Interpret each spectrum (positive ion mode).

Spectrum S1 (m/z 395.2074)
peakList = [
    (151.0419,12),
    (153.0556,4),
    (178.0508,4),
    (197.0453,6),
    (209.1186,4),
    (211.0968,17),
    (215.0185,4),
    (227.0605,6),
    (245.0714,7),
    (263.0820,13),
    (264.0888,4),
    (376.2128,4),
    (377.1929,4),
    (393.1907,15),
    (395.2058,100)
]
Ion formula C19H32NaO7+; adduct and structure open. This ion alone may not settle the call. tR 3.6 min.

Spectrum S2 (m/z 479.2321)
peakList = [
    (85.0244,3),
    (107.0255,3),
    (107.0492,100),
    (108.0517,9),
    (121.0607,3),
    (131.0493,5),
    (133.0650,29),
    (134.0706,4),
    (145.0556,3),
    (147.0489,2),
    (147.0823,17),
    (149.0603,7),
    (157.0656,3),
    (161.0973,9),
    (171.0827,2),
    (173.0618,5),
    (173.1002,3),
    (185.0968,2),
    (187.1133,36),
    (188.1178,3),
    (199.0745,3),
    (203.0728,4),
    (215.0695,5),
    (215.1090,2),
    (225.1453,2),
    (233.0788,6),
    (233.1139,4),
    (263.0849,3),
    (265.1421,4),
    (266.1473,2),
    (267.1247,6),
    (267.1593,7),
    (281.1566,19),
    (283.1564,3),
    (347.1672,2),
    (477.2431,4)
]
[M+H]+ of C25H34O9; a weak lead is OCC1OC(OC(CCc2ccc(O)cc2)CC(O)CCc2ccc(O)cc2)C(O)C(O)C1O or something close to it. tR 3.6 min.
Peak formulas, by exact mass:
107.0492 C7H7O+
131.0493 C9H7O+
133.0650 C9H9O+
147.0823 C10H11O+
149.0603 C9H9O2+
161.0973 C11H13O+
173.0618 C11H9O2+
187.1133 C13H15O+
203.0728 C12H11O3+
215.0695 C13H11O3+
233.0788 C13H13O4+
267.1247 C14H19O5+
267.1593 C15H23O4+
Ranked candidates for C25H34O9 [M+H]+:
OCC1OC(OC(CCc2ccc(O)cc2)CC(O)CCc2ccc(O)cc2)C(O)C(O)C1O: 0.58
OCC1OC(OC(CCCCc2ccc(O)c(O)c2)CCc2ccc(O)cc2)C(O)C(O)C1O: 0.05
something else: 0.37

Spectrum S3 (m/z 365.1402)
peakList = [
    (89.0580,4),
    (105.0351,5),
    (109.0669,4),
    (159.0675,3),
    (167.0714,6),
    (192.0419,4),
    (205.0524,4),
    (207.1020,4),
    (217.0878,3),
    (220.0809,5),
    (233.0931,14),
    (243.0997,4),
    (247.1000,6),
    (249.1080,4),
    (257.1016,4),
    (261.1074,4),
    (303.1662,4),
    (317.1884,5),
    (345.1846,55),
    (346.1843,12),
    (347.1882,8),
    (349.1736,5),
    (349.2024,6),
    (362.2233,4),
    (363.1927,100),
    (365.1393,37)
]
Best ion formula, uncertain: C20H22NaO5+. A better scan would help confirm this. Some main peaks are unassigned, so the spectrum may be mixed. tR 3.6 min.

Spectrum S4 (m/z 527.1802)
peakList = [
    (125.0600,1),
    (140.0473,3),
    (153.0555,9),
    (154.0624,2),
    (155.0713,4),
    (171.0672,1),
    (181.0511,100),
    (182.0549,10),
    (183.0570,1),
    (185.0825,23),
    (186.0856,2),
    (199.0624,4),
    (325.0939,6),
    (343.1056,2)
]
[M+H]+ of C24H30O13; a weak lead is COc1cc(C(=O)OCC2OC(Oc3cc(OC)c(OC)c(OC)c3)C(O)C(O)C2O)cc(OC)c1O or something close to it. tR 3.7 min.
Peak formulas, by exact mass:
153.0555 C8H9O3+
155.0713 C8H11O3+
181.0511 C9H9O4+
185.0825 C9H13O4+
199.0624 C9H11O5+
325.0939 C15H17O8+
Ranked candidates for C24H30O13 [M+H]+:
COc1cc(C(=O)OCC2OC(Oc3cc(OC)c(OC)c(OC)c3)C(O)C(O)C2O)cc(OC)c1O: 0.12
COc1cc(OC)c(OC2OC(COC(=O)c3cc(OC)c(O)c(OC)c3)C(O)C(O)C2O)c(OC)c1 (in silico): 0.04
something else: 0.84

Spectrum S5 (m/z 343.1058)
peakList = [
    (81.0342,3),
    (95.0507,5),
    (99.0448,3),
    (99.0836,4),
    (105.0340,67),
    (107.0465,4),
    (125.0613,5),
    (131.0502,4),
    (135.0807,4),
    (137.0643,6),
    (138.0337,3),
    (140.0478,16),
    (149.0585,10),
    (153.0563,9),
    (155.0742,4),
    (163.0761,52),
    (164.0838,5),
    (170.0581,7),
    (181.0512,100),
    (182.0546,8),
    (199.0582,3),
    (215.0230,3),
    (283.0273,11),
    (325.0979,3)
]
[M+H-H2O]+ of C15H20O10; a weak lead is COc1cc(C(=O)OCC2OC(O)C(O)C(O)C2O)cc(OC)c1O or something close to it. tR 3.7 min.
Peak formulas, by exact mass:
95.0507 C6H7O+
105.0340 C7H5O+
125.0613 C7H9O2+
149.0585 C9H9O2+
153.0563 C8H9O3+
163.0761 C10H11O2+
181.0512 C9H9O4+
Ranked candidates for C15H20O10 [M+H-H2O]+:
COc1cc(C(=O)OCC2OC(O)C(O)C(O)C2O)cc(OC)c1O: 0.30
Benzoic acid + 1O, 2MeO, O-Hex, COc1cc(C(=O)OC2OC(CO)C(O)C(O)C2O)cc(OC)c1O: 0.08
COc1cc(C(=O)OC2C(O)OC(CO)C(O)C2O)cc(OC)c1O: 0.05
COc1cc(C(=O)OC2C(O)C(O)OC(CO)C2O)cc(OC)c1O (in silico): 0.04
something else: 0.53

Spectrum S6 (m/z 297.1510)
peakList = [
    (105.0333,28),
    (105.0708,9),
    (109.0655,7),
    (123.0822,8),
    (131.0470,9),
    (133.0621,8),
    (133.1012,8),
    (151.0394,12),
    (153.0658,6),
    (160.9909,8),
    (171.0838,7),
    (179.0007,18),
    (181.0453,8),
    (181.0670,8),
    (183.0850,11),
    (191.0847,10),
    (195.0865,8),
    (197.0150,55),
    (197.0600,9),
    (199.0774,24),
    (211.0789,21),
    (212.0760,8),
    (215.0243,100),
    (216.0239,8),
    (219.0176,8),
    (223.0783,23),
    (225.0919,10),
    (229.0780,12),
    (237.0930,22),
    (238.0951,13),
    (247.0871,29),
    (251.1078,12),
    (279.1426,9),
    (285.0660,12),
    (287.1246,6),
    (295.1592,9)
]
Ion formula C19H21O3+; adduct and structure open. A better scan would help confirm this. Some main peaks are unassigned, so the spectrum may be mixed. tR 3.8 min.

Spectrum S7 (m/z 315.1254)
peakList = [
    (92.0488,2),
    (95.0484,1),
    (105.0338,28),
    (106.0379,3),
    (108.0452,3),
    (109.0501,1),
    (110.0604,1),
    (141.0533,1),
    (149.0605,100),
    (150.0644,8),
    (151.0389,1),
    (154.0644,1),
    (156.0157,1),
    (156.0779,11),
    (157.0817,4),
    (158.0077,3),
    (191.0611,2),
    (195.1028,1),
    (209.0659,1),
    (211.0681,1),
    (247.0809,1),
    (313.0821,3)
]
[M+H]+ of C18H18O5; probably Diethylene glycol dibenzoate, O=C(OCCOCCOC(=O)c1ccccc1)c1ccccc1 or a near isomer. tR 3.8 min.
Peak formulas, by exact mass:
105.0338 C7H5O+
149.0605 C9H9O2+
Ranked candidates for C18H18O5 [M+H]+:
Diethylene glycol dibenzoate, O=C(OCCOCCOC(=O)c1ccccc1)c1ccccc1: 0.47
something else: 0.53

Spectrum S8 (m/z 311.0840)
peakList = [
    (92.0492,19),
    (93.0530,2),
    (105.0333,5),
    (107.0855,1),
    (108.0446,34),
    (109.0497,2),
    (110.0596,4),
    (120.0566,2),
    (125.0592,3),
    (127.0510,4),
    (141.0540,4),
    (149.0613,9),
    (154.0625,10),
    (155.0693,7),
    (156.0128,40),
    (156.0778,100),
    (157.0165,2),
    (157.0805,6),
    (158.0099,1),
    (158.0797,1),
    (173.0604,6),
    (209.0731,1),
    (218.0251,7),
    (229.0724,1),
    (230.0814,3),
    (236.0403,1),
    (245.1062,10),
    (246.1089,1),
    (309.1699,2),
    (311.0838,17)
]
[M+H]+ of C12H14N4O4S; best candidate, uncertain: Sulfadimethoxine, COc1cc(NS(=O)(=O)c2ccc(N)cc2)nc(OC)n1. A better scan would help confirm this. tR 3.9 min.
Peak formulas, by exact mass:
92.0492 C6H6N+
105.0333 C7H5O+
108.0446 C6H6NO+
127.0510 C5H7N2O2+
149.0613 C9H9O2+
154.0625 C6H8N3O2+
156.0128 C6H6NO2S+
156.0778 C6H10N3O2+
245.1062 C12H13N4O2+ (H2O2S lost)
311.0838 C12H15N4O4S+ precursor
Ranked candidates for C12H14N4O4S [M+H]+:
Sulfadimethoxine, COc1cc(NS(=O)(=O)c2ccc(N)cc2)nc(OC)n1: 0.62
sulphamoprine, COc1cc(OC)nc(NS(=O)(=O)c2ccc(N)cc2)n1: 0.07
Sulfadoxine, COc1ncnc(NS(=O)(=O)c2ccc(N)cc2)c1OC: 0.04
something else: 0.27

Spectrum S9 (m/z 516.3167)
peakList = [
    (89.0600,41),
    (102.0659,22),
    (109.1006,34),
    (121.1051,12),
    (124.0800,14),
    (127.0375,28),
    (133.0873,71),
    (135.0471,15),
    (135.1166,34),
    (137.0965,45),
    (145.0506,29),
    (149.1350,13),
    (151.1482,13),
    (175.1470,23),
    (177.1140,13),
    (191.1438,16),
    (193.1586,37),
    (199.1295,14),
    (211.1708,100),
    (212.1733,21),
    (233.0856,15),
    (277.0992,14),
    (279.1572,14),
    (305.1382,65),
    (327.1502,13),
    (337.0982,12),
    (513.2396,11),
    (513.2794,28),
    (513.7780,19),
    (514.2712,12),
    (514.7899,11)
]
Best ion formula, uncertain: C26H46NO9+. A better scan would help confirm this. tR 4.0 min.
Peak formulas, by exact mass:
89.0600 C4H9O2+
109.1006 C8H13+
127.0375 C6H7O3+
133.0873 C6H13O3+
135.1166 C10H15+
137.0965 C9H13O+
145.0506 C6H9O4+
151.1482 C11H19+
175.1470 C13H19+
177.1140 C8H17O4+
191.1438 C13H19O+
193.1586 C13H21O+
211.1708 C13H23O2+
279.1572 C16H23O4+

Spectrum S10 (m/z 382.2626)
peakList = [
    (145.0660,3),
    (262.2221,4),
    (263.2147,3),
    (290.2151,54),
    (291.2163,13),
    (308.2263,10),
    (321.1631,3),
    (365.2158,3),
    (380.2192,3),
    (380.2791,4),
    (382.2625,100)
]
Best ion formula, uncertain: C21H36NO5+. tR 4.1 min.
Peak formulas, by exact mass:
145.0660 C10H9O+
290.2151 C18H28NO2+ (C3H8O3 lost)
308.2263 C18H30NO3+ (C3H6O2 lost)
382.2625 C21H36NO5+ precursor
Ranked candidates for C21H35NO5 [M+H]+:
2,3-dihydroxypropyl 4-(11-hydroxyundecylamino)benzoate, O=C(OCC(O)CO)c1ccc(NCCCCCCCCCCCO)cc1: 0.15
something else: 0.85

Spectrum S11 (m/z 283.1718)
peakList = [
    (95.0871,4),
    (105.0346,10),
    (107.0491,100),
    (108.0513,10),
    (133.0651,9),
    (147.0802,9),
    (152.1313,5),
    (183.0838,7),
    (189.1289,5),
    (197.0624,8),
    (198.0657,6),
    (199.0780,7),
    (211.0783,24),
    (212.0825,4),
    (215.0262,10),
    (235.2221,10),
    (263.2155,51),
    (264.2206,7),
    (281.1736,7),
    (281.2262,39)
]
Best ion formula, uncertain: C19H23O2+. A better scan would help confirm this. tR 4.1 min.
Peak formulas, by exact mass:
105.0346 C7H5O+
107.0491 C7H7O+
133.0651 C9H9O+
147.0802 C10H11O+
189.1289 C13H17O+ (C6H6O lost)
197.0624 C13H9O2+ (C6H14 lost)
199.0780 C13H11O2+ (C6H12 lost)
211.0783 C14H11O2+ (C5H12 lost)

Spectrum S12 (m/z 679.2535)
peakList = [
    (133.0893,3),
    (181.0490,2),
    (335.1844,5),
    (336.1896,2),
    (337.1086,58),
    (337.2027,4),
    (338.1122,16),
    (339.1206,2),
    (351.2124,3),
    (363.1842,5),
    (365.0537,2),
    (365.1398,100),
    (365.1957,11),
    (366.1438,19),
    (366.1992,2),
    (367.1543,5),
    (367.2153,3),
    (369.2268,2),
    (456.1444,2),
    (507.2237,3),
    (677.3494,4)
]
Candidate ion formulas, none certain: C40H39O10+, score 0.20. tR 4.2 min.

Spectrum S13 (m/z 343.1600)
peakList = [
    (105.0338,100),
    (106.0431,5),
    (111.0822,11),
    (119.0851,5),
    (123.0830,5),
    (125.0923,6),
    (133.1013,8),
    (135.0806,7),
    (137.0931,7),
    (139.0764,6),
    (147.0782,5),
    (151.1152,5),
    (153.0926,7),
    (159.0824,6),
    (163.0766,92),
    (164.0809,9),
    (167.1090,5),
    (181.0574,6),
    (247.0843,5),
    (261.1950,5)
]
Best ion formula, uncertain: C18H20FN4O2+. A better scan would help confirm this. tR 4.3 min.
Peak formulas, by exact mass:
111.0822 C7H11O+
123.0830 C5H12FO2+
139.0764 C8H11O2+
153.0926 C9H13O2+
163.0766 C10H11O2+
247.0843 C16H11N2O+ (C2H9FN2O lost)

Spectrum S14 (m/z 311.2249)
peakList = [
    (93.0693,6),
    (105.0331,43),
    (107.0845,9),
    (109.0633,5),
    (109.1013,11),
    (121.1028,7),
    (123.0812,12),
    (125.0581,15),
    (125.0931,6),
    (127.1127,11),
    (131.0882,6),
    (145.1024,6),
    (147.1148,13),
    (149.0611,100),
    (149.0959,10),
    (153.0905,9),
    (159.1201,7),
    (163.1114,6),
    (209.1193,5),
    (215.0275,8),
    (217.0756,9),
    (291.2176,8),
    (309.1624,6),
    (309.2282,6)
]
Ion formula C18H31O4+; adduct and structure open. A better scan would help confirm this. tR 4.4 min.
Peak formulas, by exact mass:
93.0693 C7H9+
105.0331 C7H5O+
107.0845 C8H11+
109.0633 C7H9O+
109.1013 C8H13+
121.1028 C9H13+
123.0812 C8H11O+
125.0581 C7H9O2+
127.1127 C8H15O+
145.1024 C11H13+
149.0611 C9H9O2+
149.0959 C10H13O+
153.0905 C9H13O2+
163.1114 C11H15O+
209.1193 C12H17O3+

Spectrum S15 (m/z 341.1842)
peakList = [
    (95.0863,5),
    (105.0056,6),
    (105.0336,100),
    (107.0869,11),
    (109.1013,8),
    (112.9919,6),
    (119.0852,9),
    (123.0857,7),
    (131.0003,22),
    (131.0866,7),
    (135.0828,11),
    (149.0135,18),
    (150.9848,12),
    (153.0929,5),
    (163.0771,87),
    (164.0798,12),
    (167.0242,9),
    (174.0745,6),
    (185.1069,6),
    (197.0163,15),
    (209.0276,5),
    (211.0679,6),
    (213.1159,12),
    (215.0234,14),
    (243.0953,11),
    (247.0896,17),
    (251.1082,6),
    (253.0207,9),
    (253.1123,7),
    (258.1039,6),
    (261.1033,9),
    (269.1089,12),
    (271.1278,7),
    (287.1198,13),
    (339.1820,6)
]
Fragments with one fitting formula: 107.0869 C8H11+, 95.0863 C7H11+. tR 4.5 min.

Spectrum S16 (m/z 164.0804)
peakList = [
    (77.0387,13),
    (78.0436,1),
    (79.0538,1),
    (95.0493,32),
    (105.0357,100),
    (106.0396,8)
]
Best ion formula, uncertain: C10H11O2+. What was isolated is the M+1 isotope of that ion. tR 4.5 min.

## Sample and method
Sample origin: Homo sapiens
Mass spectrometer: maXis
Preparation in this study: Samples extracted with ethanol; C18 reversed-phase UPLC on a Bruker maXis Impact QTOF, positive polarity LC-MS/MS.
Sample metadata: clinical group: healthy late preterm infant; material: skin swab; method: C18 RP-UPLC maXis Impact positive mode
